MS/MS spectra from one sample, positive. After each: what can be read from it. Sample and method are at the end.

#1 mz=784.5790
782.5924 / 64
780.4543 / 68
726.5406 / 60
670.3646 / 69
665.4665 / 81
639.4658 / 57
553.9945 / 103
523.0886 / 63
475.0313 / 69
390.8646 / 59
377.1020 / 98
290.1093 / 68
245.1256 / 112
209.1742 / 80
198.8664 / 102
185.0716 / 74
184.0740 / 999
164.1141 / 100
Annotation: Ion formula probably C44H83NO8P+. Eluted at 7.6 min.
Assigned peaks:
  726.5406: C41H77NO7P+
  184.0740: C5H15NO4P+

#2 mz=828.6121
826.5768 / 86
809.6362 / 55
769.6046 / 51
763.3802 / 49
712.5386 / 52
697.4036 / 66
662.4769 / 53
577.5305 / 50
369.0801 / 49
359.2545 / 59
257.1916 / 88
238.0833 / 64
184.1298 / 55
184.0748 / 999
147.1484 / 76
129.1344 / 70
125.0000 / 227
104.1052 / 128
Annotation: Likely the lipid PC 38:3;O (C46H86NO9P, [M+H]+). Eluted at 7.6 min.
Assigned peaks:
  662.4769: C35H69NO8P+
  577.5305: C34H74O4P+
  257.1916: C18H25O+
  238.0833: C8H17NO5P+
  125.0000: C2H6O4P+

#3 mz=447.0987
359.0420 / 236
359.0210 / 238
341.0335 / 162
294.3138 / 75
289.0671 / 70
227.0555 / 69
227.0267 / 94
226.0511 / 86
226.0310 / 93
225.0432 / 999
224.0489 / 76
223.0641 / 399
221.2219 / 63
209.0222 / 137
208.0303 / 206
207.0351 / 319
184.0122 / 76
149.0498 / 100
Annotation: Likely siloxane background ion. A better scan would help confirm this. Eluted at 7.9 min.

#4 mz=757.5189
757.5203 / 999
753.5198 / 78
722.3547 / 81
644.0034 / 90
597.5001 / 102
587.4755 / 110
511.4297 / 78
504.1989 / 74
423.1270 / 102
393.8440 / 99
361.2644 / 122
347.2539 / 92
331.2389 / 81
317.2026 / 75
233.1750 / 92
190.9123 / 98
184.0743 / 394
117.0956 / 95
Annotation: Tentatively the lipid LPS 34:5 (C40H70NO9P, [M+NH4]+). A better scan would help confirm this. Eluted at 8.6 min.
Assigned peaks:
  757.5203: precursor
  347.2539: C17H35N2O5+
  233.1750: C12H25O4+

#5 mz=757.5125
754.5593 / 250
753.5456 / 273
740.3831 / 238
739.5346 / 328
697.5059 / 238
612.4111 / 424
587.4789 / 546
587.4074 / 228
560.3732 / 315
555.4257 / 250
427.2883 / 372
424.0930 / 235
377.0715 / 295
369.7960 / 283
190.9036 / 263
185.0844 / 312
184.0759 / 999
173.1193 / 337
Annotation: Likely the lipid LPS 34:5 (C40H70NO9P, [M+NH4]+). Eluted at 8.6 min.

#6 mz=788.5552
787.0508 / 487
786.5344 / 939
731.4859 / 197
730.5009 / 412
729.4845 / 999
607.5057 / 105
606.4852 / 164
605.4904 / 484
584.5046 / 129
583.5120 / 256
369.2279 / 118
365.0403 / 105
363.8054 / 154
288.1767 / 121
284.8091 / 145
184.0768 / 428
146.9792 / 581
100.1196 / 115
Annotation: Tentatively the lipid PC O-38:8 (C46H78NO7P, [M+H]+). Eluted at 8.7 min.

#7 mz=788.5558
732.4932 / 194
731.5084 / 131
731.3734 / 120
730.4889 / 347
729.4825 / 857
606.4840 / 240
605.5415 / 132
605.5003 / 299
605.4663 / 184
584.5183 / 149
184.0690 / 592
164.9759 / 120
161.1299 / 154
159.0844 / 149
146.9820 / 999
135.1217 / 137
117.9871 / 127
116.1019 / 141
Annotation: Ion C44H80NNaO7P+, likely [M+Na]+ of C44H80NO7P; structure open. Class: Glycerophospholipids. Eluted at 8.9 min.
Assigned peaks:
  732.4932: C40H72NNaO7P+
  729.4825: C41H71NaO7P+
  146.9820: C2H5NaO4P+

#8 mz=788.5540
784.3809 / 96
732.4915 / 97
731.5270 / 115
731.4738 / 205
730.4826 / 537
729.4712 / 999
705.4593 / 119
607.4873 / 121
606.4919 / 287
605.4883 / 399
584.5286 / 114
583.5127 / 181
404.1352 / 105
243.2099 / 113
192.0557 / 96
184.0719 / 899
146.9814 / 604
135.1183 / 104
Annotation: Ion formula probably C44H80NNaO7P+. A better scan would help confirm this. Eluted at 8.9 min.
Assigned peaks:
  732.4915: C40H72NNaO7P+
  730.4826: C40H70NNaO7P+
  146.9814: C2H5NaO4P+
  135.1183: C10H15+

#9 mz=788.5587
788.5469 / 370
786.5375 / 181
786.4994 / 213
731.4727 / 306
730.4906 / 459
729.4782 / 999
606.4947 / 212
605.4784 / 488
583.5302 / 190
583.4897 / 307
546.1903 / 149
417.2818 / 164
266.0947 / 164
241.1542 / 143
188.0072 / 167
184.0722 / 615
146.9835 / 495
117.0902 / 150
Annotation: Ion formula probably C44H80NNaO7P+. A better scan would help confirm this. Eluted at 8.9 min.
Assigned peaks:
  729.4782: C41H71NaO7P+
  188.0072: C4H8NNaO4P+
  146.9835: C4H4O4P+
  117.0902: C6H13O2+

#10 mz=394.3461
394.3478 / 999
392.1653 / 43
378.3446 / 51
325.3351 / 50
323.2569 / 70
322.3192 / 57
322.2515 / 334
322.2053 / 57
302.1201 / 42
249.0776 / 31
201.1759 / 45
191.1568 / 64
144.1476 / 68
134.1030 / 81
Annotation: Ion C28H44N+, likely [M+H]+ of C28H43N; structure open. Eluted at 9.1 min.

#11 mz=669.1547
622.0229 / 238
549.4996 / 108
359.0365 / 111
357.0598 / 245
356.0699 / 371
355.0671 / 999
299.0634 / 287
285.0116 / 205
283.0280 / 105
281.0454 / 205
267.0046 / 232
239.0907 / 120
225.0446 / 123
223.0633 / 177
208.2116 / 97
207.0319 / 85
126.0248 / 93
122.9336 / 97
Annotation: Likely siloxane background ion. A better scan would help confirm this. Eluted at 9.4 min.

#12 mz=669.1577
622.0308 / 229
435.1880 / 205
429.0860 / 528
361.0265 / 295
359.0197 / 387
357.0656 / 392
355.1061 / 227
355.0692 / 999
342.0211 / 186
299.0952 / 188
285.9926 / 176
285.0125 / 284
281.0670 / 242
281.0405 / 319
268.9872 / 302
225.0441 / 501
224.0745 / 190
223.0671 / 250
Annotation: Likely siloxane background ion. A better scan would help confirm this. Eluted at 9.4 min.

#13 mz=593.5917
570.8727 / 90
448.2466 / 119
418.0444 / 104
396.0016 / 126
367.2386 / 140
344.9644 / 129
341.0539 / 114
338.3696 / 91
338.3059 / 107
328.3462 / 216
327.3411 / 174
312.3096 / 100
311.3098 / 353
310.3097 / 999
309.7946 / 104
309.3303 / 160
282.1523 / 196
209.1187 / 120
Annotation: Ion formula probably C38H77N2O2+. A better scan would help confirm this. Much of the strong signal is not assigned to this ion. Eluted at 9.5 min.

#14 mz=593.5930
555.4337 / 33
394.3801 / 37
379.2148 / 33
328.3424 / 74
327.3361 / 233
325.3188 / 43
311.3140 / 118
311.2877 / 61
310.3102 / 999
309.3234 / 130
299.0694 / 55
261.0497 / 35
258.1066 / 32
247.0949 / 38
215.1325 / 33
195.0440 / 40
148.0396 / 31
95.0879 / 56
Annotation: Ion C38H77N2O2+, likely [M+H]+ of C38H76N2O2; structure open. A better scan would help confirm this. Eluted at 9.5 min.
Chance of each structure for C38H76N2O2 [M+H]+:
  CCCCCCCCCCCCCCCCCC(=O)NCCNC(=O)CCCCCCCCCCCCCCCCC (0.30)
  CC(C)CCCCCCCCCCCCCCC(=O)NCCNC(=O)CCCCCCCCCCCCCCC(C)C (0.05)
  not listed (0.65)
Assigned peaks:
  327.3361: C20H43N2O+
  310.3102: C20H40NO+

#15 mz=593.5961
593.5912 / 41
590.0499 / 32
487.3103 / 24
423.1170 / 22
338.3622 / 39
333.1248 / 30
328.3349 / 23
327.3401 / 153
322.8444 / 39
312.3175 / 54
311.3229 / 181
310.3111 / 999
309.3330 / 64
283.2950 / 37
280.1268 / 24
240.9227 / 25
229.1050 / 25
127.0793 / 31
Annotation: Ion C38H77N2O2+, likely [M+H]+ of C38H76N2O2; structure open. A better scan would help confirm this. Eluted at 9.5 min.
Chance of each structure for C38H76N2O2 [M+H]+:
  CCCCCCCCCCCCCCCCCC(=O)NCCNC(=O)CCCCCCCCCCCCCCCCC (0.36)
  CC(C)CCCCCCCCCCCCCCC(=O)NCCNC(=O)CCCCCCCCCCCCCCC(C)C (0.05)
  not listed (0.59)
Assigned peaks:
  327.3401: C20H43N2O+
  310.3111: C20H40NO+

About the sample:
Organism or sample type: Oculina patagonica
Acquired on: maXis
Method: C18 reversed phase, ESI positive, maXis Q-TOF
Setting: 28 °C
Material: coral tissue
Treatment: vibrio coculture in membrane
Project: Metabolomes from O. patagonica - V. mediterranei - V. coralliilyticus co-cultures
Keywords: Coral, vibrio, Coral bleaching
